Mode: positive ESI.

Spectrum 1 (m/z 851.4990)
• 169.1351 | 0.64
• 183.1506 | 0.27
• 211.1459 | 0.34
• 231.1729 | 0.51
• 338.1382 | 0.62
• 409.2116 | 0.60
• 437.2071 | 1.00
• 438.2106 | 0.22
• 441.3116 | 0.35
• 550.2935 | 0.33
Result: Formula: undetermined. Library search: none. Retention 5.1 min.

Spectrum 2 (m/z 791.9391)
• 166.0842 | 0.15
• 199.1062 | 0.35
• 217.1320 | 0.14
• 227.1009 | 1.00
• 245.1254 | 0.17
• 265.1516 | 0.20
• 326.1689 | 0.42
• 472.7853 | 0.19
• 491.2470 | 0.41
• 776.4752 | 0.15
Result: Formula: undetermined. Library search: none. Retention 5.3 min.

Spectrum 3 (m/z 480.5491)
• 242.2778 | 0.01
• 254.2809 | 0.04 <C17H36N+>
• 257.3134 | 0.01
• 270.3148 | 0.01 <C18H40N+>
• 464.5239 | 0.03
• 465.5197 | 0.02
• 478.5358 | 0.01
• 480.5487 | 1.00 <C33H70N+ (precursor)>
Result: Best ion formula, uncertain: C33H70N+. This scan alone may not settle the call. Retention 12.0 min.

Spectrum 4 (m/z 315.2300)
• 97.0649 | 0.56 <C6H9O+>
• 109.0638 | 1.00 <C7H9O+>
• 123.0772 | 0.19
• 133.1005 | 0.12 <C10H13+ loss of C11H18O2>
• 149.0583 | 0.20 <C9H9O2+ loss of C12H22>
• 225.0393 | 0.07
• 255.2139 | 0.07
• 279.2068 | 0.07 <C21H27+ loss of 2 H2O>
• 297.2197 | 0.15 <C21H29O+ loss of H2O>
• 315.2287 | 0.21 <C21H31O2+ (precursor)>
Result: [M+H]+ of C21H30O2, probably progesterone, CC(=O)C1CCC2C3CCC4=CC(=O)CCC4(C)C3CCC12C. Class: Steroids and steroid derivatives. Retention 6.6 min.
Candidates for C21H30O2 [M+H]+, with the chance of each: 84% progesterone, CC(=O)C1CCC2C3CCC4=CC(=O)CCC4(C)C3CCC12C; 16% none of these

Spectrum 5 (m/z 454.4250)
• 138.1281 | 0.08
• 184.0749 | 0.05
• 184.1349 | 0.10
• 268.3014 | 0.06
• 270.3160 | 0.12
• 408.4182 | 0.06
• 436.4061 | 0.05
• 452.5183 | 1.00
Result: Composition C28H56NO3+; not identified further. Some main peaks are unassigned, so the spectrum may be mixed. Retention 9.7 min.

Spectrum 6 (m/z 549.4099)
• 115.9623 | 0.06
• 293.1688 | 0.05 <C15H26NaO4+>
• 299.2179 | 0.17
• 321.1989 | 0.07 <C17H30NaO4+>
• 327.2491 | 0.06
• 355.2820 | 0.06
• 439.3745 | 0.22
• 461.3600 | 0.11
• 547.3490 | 0.06
• 549.4134 | 1.00 <C31H58NaO6+ (precursor)>
Result: Best ion formula, uncertain: C31H58NaO6+. Retention 11.3 min.

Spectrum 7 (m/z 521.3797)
• 105.0690 | 0.30 <C8H9+>
• 132.0912 | 0.39
• 144.0946 | 0.42
• 145.1003 | 0.85 <C11H13+>
• 157.1011 | 0.56 <C12H13+>
• 171.1151 | 0.33
• 183.1176 | 0.54 <C14H15+>
• 197.1310 | 0.72
• 199.1471 | 0.38 <C15H19+>
• 253.1943 | 1.00
Result: Ion C29H54NaO6+, likely [M+Na]+ of C29H54O6; structure open. Class: Glycerolipids. This scan alone may not settle the call. Retention 10.8 min.

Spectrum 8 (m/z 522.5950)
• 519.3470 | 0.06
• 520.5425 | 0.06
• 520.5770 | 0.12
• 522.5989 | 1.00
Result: Composition C36H76N+; not identified further. Retention 12.4 min.

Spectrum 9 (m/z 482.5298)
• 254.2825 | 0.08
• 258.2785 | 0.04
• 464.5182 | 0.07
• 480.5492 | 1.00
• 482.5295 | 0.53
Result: Likely inorganic or metal-containing ion. Retention 12.4 min.

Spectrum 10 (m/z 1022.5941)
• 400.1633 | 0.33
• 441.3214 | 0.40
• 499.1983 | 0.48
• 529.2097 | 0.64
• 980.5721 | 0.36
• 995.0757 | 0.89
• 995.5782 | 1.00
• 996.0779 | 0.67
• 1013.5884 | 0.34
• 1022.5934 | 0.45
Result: Mass differences fit HCN to 995.5782, C2H2O to 980.5721. Formula: undetermined. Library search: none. Retention 4.8 min.

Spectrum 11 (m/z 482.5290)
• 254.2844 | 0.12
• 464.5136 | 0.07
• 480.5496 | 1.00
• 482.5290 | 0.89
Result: Likely inorganic or metal-containing ion. Retention 12.9 min.

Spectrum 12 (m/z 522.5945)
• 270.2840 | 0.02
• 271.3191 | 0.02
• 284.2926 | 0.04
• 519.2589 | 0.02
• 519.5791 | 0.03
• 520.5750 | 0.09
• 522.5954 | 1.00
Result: Best ion formula, uncertain: C36H76N+. Retention 12.9 min.

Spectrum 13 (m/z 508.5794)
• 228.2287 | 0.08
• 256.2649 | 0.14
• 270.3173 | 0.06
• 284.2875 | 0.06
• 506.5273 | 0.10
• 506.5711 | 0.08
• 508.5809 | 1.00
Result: Likely inorganic or metal-containing ion. This scan alone may not settle the call. Retention 12.6 min.

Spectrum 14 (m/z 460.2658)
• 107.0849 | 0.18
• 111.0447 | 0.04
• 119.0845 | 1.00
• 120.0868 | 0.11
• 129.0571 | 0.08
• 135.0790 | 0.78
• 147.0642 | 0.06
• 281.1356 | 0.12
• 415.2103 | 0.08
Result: Formula: undetermined. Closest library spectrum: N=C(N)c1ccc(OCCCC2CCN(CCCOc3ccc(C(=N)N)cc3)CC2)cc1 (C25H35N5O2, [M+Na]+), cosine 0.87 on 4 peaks; too weak to name it. Retention 6.3 min.

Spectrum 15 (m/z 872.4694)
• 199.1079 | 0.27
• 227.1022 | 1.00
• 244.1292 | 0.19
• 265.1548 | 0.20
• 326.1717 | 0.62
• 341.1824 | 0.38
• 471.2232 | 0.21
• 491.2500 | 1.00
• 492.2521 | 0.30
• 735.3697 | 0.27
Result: Formula: undetermined. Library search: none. Retention 5.2 min.

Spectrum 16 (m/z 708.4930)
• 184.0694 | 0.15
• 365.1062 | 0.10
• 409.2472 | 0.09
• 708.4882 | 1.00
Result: Best ion formula, uncertain: C40H71NO7P+. Retention 8.1 min.

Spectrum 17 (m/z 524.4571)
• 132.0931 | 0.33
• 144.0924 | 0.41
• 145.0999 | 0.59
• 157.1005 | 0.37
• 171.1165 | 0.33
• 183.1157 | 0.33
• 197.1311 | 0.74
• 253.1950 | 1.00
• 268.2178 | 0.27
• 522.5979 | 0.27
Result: Formula: undetermined. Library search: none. Retention 10.6 min.

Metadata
Source given for the study: food metagenome
Instrument: maXis
Preparation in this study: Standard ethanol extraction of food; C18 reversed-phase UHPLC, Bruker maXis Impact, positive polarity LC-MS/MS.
This injection: material: Sour_cream; extract: ethanol; method: C18 RP-UHPLC, maXis Impact, positive LC-MS/MS
Project: GFOP - Food - Plate13 complex
Keywords: Global FoodOmics, GFOP, food, complex foods, metabolome, microbiome
